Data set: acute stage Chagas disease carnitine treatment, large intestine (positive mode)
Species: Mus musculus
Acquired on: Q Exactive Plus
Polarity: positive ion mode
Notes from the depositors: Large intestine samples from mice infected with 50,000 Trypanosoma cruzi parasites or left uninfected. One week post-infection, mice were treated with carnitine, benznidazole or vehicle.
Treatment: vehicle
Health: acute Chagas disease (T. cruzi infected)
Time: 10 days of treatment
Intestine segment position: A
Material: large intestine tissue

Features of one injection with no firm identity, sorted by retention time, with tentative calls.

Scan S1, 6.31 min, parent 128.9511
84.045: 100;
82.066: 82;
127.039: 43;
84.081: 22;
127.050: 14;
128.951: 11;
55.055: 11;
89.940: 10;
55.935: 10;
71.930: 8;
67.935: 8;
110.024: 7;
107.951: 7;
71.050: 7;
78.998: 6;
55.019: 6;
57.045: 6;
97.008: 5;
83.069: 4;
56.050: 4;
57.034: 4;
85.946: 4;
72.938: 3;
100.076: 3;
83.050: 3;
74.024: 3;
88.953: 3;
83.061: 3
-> Unassigned.

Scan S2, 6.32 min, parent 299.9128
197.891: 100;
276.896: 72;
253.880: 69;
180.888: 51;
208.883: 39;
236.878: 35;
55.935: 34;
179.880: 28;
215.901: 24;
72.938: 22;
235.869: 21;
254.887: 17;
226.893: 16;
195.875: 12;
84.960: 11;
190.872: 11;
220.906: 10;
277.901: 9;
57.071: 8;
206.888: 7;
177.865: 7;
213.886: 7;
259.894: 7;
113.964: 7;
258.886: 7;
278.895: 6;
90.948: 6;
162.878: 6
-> Reads as inorganic or metal-containing ion. Confidence 0.80.

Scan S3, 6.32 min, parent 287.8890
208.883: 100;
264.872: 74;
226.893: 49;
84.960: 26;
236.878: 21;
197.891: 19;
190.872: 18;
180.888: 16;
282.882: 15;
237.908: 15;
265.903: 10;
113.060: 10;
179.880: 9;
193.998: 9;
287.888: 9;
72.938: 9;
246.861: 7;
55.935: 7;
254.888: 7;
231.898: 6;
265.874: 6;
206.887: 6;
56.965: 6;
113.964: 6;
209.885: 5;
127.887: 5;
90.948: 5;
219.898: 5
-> Reads as inorganic or metal-containing ion. Confidence 0.80.

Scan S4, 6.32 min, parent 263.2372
84.960: 100;
81.070: 71 <C6H9+>;
95.086: 70 <C7H11+>;
113.964: 66;
263.236: 52 <C18H31O+ precursor>;
67.055: 50 <C5H7+>;
198.968: 38;
57.071: 35 <C4H9+>;
72.938: 34;
93.070: 32 <C7H9+>;
223.940: 32;
221.984: 30;
55.055: 29 <C4H7+>;
245.226: 29 <C18H29+ (H2O lost)>;
198.928: 28;
79.055: 27 <C6H7+>;
208.883: 27;
239.904: 27;
237.908: 27;
55.935: 26;
107.086: 26 <C8H11+>;
105.070: 23 <C8H9+>;
121.101: 23 <C9H13+>;
109.101: 21 <C8H13+>;
69.070: 21 <C5H9+>;
56.965: 20;
91.054: 20 <C7H7+>;
133.101: 19 <C10H13+>
-> Ion formula C18H31O+; adduct and structure open. Confidence 1.00.

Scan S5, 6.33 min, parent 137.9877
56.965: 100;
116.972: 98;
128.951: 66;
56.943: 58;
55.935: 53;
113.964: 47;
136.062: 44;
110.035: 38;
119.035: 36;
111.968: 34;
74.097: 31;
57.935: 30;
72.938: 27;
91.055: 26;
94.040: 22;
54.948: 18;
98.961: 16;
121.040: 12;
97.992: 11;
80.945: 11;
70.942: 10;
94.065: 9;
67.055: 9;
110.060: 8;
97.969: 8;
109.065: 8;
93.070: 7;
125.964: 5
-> Reads as inorganic or metal-containing ion. Confidence 0.80.

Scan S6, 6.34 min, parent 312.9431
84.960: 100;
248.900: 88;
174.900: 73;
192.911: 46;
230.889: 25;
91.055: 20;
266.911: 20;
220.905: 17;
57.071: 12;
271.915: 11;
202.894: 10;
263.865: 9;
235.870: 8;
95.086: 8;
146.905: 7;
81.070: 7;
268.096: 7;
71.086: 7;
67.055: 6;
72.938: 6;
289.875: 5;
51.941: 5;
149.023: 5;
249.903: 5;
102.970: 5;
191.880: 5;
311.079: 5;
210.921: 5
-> Reads as inorganic or metal-containing ion. Confidence 0.80.

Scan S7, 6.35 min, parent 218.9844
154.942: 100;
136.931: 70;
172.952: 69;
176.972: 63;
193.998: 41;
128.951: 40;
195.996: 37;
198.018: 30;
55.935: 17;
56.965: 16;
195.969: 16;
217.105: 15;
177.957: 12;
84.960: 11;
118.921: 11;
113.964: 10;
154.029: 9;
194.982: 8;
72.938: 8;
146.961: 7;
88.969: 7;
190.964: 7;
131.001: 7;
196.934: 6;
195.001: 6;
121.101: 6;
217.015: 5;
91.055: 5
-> Reads as inorganic or metal-containing ion. Confidence 0.65.

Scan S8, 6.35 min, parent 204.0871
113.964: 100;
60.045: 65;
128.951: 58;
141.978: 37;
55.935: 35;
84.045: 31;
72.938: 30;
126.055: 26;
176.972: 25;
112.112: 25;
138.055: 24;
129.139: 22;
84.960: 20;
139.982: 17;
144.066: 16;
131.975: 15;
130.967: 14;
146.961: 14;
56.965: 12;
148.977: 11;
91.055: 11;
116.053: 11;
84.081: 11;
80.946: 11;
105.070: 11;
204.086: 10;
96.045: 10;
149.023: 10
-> Ion formula C8H14NO5+; adduct and structure open. A better scan would help confirm this. Much of the strong signal is not assigned to this ion.

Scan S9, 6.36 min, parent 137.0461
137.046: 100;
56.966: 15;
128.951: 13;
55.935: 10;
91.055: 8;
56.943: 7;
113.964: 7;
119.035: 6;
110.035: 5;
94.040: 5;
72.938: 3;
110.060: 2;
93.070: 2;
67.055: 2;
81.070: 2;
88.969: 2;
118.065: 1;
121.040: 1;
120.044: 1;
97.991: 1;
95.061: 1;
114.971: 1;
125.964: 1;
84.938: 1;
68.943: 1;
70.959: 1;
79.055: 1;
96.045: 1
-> Ion formula C5H5N4O+; adduct and structure open.

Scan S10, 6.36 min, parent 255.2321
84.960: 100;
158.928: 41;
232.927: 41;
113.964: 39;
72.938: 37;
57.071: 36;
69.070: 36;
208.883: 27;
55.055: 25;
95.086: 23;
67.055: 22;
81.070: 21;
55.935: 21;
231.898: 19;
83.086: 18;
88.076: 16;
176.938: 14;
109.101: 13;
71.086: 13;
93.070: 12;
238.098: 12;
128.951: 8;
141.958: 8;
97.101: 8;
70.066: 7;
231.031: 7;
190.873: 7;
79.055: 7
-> Ion formula C16H31O2+; adduct and structure open. A better scan would help confirm this. Much of the strong signal is not assigned to this ion.

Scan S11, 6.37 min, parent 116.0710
70.066: 100 <C4H8N+ (CH2O2 lost)>;
114.066: 35;
114.092: 28;
72.081: 22 <C4H10N+ (CO2 lost)>;
116.071: 22 <C5H10NO2+ precursor>;
74.938: 11;
72.938: 10;
69.070: 5;
113.964: 5;
87.044: 4 <C4H7O2+ (CH3N lost)>;
73.938: 4;
59.074: 4;
55.055: 4;
71.069: 4;
59.050: 4;
58.066: 4;
68.050: 3;
86.072: 3;
79.055: 3;
76.933: 3;
92.948: 2
-> Ion C5H10NO2+, likely [M+H]+ of C5H9NO2; structure open. A better scan would help confirm this. Confidence 0.80.
Chance of each structure for C5H9NO2 [M+H]+: Proline, O=C(O)C1CCCN1 0.46; Allylglycine, C=CCC(N)C(=O)O 0.06; not listed 0.48

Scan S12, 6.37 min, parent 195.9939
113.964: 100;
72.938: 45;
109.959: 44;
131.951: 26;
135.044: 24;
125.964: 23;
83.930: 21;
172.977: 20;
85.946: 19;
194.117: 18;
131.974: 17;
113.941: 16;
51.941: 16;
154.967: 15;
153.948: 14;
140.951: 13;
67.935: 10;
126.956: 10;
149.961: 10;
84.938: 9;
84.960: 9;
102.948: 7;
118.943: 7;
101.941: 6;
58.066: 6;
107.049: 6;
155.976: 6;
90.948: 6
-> Reads as inorganic or metal-containing ion. Confidence 0.80.

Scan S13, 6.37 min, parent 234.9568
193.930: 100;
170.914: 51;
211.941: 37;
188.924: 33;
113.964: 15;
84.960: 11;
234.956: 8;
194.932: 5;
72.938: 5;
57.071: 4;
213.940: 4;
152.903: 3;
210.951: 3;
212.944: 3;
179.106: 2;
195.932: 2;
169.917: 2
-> Reads as inorganic or metal-containing ion. Confidence 0.80.

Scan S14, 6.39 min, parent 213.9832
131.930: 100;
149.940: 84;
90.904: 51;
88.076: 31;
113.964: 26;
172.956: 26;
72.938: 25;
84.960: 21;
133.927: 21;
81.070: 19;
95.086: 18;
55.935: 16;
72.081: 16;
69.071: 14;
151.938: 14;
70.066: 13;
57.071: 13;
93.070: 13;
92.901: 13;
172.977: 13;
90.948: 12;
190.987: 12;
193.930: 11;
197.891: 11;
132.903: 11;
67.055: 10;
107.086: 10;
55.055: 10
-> Reads as inorganic or metal-containing ion. A better scan would help confirm this. Confidence 0.78.

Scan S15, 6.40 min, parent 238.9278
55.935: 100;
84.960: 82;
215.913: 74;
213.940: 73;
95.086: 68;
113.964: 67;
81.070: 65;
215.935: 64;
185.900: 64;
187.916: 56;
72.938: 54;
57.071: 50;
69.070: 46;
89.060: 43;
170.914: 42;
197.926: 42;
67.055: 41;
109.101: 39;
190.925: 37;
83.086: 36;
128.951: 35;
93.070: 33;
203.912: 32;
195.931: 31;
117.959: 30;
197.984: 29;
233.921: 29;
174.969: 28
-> Reads as inorganic or metal-containing ion. A better scan would help confirm this. Confidence 0.78.

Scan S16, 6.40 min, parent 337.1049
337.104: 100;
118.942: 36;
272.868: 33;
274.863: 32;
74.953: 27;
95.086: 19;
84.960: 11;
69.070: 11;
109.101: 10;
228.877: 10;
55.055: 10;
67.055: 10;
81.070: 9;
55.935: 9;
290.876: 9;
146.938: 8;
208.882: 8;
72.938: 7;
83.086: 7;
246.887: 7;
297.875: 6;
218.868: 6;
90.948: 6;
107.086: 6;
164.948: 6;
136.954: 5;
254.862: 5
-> Tentative composition C18H18NaO5+. A better scan would help confirm this. Much of the strong signal is not assigned to this ion.

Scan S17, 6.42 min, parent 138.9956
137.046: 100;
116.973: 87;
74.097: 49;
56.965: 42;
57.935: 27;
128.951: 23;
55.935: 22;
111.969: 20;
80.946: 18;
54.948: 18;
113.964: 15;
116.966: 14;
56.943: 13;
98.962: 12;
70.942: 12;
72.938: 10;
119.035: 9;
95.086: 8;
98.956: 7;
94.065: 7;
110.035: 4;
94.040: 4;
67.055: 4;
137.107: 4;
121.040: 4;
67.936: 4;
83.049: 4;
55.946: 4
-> Reads as inorganic or metal-containing ion. Confidence 0.80.

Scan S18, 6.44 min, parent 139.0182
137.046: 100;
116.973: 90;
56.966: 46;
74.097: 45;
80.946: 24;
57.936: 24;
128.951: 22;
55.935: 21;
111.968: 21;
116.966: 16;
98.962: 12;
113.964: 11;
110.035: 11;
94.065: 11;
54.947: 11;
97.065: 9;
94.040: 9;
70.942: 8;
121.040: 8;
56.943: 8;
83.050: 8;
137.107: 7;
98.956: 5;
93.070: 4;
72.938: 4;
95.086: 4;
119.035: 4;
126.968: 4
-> Reads as inorganic or metal-containing ion. A better scan would help confirm this. Confidence 0.78.

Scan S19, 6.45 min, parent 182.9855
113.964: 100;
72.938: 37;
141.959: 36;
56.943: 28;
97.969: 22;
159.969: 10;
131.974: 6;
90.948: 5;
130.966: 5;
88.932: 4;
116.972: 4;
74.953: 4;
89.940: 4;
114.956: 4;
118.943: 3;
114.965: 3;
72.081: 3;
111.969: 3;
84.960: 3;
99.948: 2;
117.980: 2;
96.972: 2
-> Reads as inorganic or metal-containing ion. Confidence 0.80.
